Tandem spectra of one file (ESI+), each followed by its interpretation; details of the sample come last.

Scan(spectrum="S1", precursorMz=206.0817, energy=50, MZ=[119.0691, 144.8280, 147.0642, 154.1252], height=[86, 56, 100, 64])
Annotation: Tentative composition C11H12NO3+. A better scan would help confirm this. Much of the strong signal is not assigned to this ion.

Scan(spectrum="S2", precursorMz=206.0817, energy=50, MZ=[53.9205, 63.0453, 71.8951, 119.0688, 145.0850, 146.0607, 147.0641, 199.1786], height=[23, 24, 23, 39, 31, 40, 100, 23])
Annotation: Composition C11H12NO3+; not identified further. Much of the strong signal is not assigned to this ion.

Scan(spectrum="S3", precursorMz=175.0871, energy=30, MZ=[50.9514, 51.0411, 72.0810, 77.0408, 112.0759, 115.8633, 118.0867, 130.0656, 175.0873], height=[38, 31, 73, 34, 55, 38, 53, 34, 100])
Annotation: Composition C10H11N2O+; not identified further. A better scan would help confirm this.

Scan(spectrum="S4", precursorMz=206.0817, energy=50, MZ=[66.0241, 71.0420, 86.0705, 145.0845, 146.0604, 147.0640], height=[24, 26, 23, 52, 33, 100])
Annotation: Tentative composition C11H12NO3+. A better scan would help confirm this. Much of the strong signal is not assigned to this ion.

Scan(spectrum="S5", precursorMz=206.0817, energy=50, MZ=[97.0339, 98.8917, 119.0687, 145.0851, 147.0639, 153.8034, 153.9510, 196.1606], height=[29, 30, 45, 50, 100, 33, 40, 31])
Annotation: Tentative composition C11H12NO3+. A better scan would help confirm this. Much of the strong signal is not assigned to this ion.

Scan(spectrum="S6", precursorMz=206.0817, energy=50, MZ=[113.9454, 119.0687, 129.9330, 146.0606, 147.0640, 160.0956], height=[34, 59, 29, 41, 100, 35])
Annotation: Tentative composition C11H12NO3+. A better scan would help confirm this. Much of the strong signal is not assigned to this ion.

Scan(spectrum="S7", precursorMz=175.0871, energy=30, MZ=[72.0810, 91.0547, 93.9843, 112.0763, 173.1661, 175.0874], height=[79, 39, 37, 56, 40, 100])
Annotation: Tentative composition C10H11N2O+. A better scan would help confirm this.

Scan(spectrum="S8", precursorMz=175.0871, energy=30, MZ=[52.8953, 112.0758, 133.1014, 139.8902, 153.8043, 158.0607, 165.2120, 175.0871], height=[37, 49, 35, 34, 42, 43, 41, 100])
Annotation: Tentative composition C10H11N2O+. A better scan would help confirm this.

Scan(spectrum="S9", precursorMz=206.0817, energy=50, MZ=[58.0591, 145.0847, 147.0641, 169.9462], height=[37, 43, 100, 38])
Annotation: Tentative composition C11H12NO3+. A better scan would help confirm this. Much of the strong signal is not assigned to this ion.

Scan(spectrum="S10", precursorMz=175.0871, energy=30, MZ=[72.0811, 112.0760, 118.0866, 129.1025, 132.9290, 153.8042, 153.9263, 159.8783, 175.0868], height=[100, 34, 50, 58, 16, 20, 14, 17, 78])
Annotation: Composition C10H11N2O+; not identified further. A better scan would help confirm this.

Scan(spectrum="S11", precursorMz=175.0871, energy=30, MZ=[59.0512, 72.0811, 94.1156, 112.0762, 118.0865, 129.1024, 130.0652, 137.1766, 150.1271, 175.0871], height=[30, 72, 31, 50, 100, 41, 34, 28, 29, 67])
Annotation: Composition C10H11N2O+; not identified further. A better scan would help confirm this.

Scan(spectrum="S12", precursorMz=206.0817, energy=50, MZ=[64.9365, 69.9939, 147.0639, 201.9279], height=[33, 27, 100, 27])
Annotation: Tentative composition C11H12NO3+. A better scan would help confirm this. Much of the strong signal is not assigned to this ion.

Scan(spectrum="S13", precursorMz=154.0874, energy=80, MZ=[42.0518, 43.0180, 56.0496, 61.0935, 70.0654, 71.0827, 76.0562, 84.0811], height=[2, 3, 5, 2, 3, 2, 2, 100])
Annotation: Composition C8H12NO2+; not identified further.
Chance of each structure for C8H13NO3 [M+H-H2O]+: 21% 1-acetylpiperidine-2-carboxylic acid, CC(=O)N1CCCCC1C(=O)O; 79% something else
Fragment ions: m/z 84.0811 C5H10N+ loss of C3H2O2; m/z 56.0496 C3H6N+ loss of C5H6O2

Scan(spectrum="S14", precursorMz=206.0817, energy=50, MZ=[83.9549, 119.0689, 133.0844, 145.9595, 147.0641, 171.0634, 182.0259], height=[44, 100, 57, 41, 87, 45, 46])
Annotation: Tentative composition C11H12NO3+. A better scan would help confirm this. Much of the strong signal is not assigned to this ion.

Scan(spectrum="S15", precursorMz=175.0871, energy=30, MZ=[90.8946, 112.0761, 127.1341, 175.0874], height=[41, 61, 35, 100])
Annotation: Tentative composition C10H11N2O+. A better scan would help confirm this.

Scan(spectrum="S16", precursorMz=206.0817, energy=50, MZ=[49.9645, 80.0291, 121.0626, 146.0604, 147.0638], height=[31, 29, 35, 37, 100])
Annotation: Tentative composition C11H12NO3+. A better scan would help confirm this. Much of the strong signal is not assigned to this ion.

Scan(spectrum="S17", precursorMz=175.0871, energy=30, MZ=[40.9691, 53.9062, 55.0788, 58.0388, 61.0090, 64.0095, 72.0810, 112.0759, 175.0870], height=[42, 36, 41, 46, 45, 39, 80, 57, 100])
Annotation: Tentative composition C10H11N2O+. A better scan would help confirm this.

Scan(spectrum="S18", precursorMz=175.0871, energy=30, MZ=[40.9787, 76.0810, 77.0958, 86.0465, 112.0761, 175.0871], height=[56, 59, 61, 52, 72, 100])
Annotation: Tentative composition C10H11N2O+. A better scan would help confirm this.

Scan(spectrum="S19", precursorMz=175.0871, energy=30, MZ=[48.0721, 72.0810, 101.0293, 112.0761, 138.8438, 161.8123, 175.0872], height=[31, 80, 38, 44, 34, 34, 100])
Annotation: Tentative composition C10H11N2O+. A better scan would help confirm this.

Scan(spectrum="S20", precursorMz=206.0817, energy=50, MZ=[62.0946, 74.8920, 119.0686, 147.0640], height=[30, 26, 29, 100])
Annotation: Tentative composition C11H12NO3+. A better scan would help confirm this. Much of the strong signal is not assigned to this ion.

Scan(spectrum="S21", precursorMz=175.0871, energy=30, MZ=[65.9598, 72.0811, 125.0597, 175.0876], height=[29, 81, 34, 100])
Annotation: Tentative composition C10H11N2O+. A better scan would help confirm this.

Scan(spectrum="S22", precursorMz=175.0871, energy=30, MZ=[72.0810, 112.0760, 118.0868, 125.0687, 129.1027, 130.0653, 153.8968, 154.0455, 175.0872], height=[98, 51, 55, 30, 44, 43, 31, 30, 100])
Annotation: Composition C10H11N2O+; not identified further. A better scan would help confirm this.

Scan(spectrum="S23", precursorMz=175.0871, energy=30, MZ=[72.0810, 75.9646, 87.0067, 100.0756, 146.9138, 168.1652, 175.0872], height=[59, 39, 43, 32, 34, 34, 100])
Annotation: Tentative composition C10H11N2O+. A better scan would help confirm this.

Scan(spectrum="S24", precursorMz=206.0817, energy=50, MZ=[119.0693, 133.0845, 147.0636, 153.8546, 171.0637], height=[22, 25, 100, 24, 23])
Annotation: Tentative composition C11H12NO3+. A better scan would help confirm this. Much of the strong signal is not assigned to this ion.

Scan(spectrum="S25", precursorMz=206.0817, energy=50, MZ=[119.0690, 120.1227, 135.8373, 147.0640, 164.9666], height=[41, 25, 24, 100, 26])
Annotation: Tentative composition C11H12NO3+. A better scan would help confirm this. Much of the strong signal is not assigned to this ion.

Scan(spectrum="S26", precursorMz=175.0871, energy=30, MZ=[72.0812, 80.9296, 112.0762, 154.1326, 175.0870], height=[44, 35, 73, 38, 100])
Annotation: Tentative composition C10H11N2O+. A better scan would help confirm this.

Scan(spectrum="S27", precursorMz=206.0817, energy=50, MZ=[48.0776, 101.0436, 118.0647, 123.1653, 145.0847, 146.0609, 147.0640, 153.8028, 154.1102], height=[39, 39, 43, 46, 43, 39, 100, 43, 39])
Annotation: Tentative composition C11H12NO3+. A better scan would help confirm this. Much of the strong signal is not assigned to this ion.

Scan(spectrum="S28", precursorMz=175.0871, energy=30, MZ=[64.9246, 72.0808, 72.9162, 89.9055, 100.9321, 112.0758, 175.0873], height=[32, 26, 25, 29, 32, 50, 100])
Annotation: Tentative composition C10H11N2O+. A better scan would help confirm this.

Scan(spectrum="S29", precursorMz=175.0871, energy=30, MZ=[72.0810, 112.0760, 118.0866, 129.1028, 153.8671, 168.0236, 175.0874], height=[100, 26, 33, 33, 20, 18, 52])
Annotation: Composition C10H11N2O+; not identified further. A better scan would help confirm this.

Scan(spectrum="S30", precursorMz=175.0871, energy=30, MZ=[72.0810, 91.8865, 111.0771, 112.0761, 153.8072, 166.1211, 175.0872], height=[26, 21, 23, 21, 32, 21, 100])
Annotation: Tentative composition C10H11N2O+. A better scan would help confirm this.

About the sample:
Species: Bacteroides uniformis
MS platform: Thermo Orbitrap Exploris 480
Strain: strain B6
Material: culture supernatant
Medium: tryptic soy broth
Run details: sample source: Human gut bacteria; condition: MECFS; chromatography: Reversed phase; CORTECS UPLC T3 (50 x 2.1mm, 1.6um)
Dataset: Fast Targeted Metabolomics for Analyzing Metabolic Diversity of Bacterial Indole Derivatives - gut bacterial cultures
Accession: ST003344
